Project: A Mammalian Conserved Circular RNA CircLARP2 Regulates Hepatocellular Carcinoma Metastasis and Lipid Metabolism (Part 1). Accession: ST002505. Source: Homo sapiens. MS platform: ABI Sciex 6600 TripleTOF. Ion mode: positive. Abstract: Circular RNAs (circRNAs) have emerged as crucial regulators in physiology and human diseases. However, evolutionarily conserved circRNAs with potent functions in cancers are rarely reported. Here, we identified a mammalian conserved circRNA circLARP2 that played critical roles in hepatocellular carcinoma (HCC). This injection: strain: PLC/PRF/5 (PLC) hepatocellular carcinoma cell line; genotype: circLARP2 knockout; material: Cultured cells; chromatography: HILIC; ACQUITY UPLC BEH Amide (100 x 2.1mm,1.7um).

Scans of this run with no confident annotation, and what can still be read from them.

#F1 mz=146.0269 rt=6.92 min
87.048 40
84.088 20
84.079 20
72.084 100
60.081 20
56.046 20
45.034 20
Fragments with one fitting formula: 45.034 C2H5O+. The spectrum may be mixed.

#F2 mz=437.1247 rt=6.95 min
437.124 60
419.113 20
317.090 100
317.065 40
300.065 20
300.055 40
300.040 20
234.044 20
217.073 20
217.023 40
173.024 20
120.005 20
Neutral losses: H2O to 419.113, C8H13NO5 to 234.044.

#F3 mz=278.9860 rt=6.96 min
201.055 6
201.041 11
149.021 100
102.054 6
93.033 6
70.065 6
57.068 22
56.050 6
Fragments with one fitting formula: 70.065 C4H8N+, 56.050 C3H6N+. The spectrum may be mixed.

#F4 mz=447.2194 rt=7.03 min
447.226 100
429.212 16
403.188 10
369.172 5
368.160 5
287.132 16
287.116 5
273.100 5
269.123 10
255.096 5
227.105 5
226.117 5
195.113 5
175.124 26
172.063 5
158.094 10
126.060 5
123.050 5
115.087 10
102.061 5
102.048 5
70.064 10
Neutral losses: H2O to 429.212, C6H6 to 369.172. Fragments with one fitting formula: 115.087 C5H11N2O+, 70.064 C4H8N+.

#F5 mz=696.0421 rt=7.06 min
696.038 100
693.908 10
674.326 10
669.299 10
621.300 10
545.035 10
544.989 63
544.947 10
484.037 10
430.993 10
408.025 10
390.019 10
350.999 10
Formula candidates: C28H19NNaO19+ (score 0.08, explains 70%). The spectrum may be mixed.

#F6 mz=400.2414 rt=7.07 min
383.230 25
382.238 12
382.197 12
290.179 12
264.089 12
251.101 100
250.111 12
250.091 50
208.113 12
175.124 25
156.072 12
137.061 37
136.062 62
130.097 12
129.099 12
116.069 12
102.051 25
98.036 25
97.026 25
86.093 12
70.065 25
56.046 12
Fragments with one fitting formula: 116.069 C5H10NO2+, 70.065 C4H8N+.

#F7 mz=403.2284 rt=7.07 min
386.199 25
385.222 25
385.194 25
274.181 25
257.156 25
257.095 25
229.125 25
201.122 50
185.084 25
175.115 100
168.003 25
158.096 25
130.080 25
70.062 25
Formula candidates: C19H35N2O5S+ (score 0.09, explains 87%). The spectrum may be mixed.

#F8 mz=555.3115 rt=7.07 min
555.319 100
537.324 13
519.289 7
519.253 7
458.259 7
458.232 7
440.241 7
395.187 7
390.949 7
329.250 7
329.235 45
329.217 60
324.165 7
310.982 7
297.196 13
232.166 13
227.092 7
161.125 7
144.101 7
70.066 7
Neutral losses: 2 H2O to 519.289. Fragments with one fitting formula: 70.066 C4H8N+.

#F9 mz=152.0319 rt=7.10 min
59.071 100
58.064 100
Composition C5H7NNaO3+; not identified further. Another ion of the same compound would help confirm this. Much of the strong signal is not assigned to this ion.

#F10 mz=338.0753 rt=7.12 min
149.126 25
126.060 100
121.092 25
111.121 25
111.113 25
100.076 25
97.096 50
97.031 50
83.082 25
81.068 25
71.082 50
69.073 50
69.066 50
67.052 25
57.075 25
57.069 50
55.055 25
Fragments with one fitting formula: 57.069 C4H9+, 55.055 C4H7+.

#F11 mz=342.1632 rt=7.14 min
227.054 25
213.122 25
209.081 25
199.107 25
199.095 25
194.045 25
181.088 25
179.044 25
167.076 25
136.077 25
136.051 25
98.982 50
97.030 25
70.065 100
Best ion formula, uncertain: C15H24N3O6+. A better scan would help confirm this. The spectrum may be mixed.
Peaks: 227.054 C10H11O6+; 213.122 C10H17N2O3+; 209.081 C11H13O4+; 199.107 C9H15N2O3+; 194.045 C9H8NO4+; 179.044 C8H7N2O3+; 136.051 C6H6N3O+; 97.030 C5H5O2+; 70.065 C4H8N+
Ranked candidates for C15H23N3O6 [M+H]+: Pro-Glu-Pro, O=C(O)CCC(NC(=O)C1CCCN1)C(=O)N1CCCC1C(=O)O 0.11; Pro-Pro-Glu, O=C(O)CCC(NC(=O)C1CCCN1C(=O)C1CCCN1)C(=O)O 0.04; something else 0.85

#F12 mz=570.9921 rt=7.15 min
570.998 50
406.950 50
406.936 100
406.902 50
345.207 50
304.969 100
Reads as inorganic or metal-containing ion. The spectrum may be mixed.

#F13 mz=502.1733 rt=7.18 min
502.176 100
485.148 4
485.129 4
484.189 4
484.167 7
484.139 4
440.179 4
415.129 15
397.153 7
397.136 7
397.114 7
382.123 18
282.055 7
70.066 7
Neutral losses: NH3 to 485.148. Fragments with one fitting formula: 70.066 C4H8N+. Formula candidates: C31H24N3O4+ (score 0.10, explains 89%).

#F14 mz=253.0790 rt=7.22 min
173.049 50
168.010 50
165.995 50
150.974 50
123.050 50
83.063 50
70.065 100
Best ion formula, uncertain: C9H14N2NaO5+. Another ion of the same compound would help confirm this.

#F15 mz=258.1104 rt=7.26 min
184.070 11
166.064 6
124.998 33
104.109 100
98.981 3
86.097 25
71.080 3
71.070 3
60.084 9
Best ion formula, uncertain: C8H21NO6P+. The call may need more than this one scan. Much of the strong signal is not assigned to this ion.

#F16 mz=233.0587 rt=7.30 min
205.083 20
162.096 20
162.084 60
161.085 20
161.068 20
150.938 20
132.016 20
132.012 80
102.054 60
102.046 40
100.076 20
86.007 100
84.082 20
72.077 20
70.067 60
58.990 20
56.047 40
Best ion formula, uncertain: C8H13N2O4S+. Another ion of the same compound would help confirm this. The spectrum may be mixed.
Peaks: 132.012 C4H6NO2S+; 102.054 C4H8NO2+; 100.076 C5H10NO+; 86.007 C3H4NS+; 84.082 C5H10N+

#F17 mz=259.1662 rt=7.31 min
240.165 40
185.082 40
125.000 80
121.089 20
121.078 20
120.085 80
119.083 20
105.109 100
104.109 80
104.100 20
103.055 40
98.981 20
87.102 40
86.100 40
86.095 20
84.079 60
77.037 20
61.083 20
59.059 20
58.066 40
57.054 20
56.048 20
Fragments with one fitting formula: 104.109 C5H14NO+, 84.079 C5H10N+, 59.059 C2H7N2+, 58.066 C3H8N+. The spectrum may be mixed.

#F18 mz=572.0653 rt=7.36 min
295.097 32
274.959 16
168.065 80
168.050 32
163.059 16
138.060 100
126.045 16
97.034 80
Formula candidates: C17H24N3O15P2+ (score 0.30, explains 100%).

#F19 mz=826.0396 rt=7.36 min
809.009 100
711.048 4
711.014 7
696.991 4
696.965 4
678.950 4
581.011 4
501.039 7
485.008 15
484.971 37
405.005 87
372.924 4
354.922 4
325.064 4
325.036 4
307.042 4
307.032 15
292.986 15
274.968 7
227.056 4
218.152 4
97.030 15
Neutral losses: NH3 to 809.009. Fragments with one fitting formula: 97.030 C5H5O2+.

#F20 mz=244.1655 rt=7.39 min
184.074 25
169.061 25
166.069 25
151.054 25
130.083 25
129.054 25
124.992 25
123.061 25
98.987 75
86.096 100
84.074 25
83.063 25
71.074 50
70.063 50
Best ion formula, uncertain: C11H22N3O3+. The call may need more than this one scan. Much of the strong signal is not assigned to this ion. The spectrum may be mixed.

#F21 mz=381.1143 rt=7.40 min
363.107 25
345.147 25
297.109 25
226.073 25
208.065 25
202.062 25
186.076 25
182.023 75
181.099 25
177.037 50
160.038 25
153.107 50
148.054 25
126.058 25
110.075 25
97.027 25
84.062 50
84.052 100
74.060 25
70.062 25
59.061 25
Fragments with one fitting formula: 74.060 C3H8NO+, 59.061 C2H7N2+. The spectrum may be mixed.

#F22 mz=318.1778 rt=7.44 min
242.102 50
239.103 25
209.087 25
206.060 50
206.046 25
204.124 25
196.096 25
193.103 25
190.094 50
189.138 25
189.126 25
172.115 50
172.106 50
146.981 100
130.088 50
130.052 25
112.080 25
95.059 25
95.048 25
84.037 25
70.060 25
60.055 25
Neutral losses: C5H7NO3 to 189.138. Fragments with one fitting formula: 130.088 C6H12NO2+.
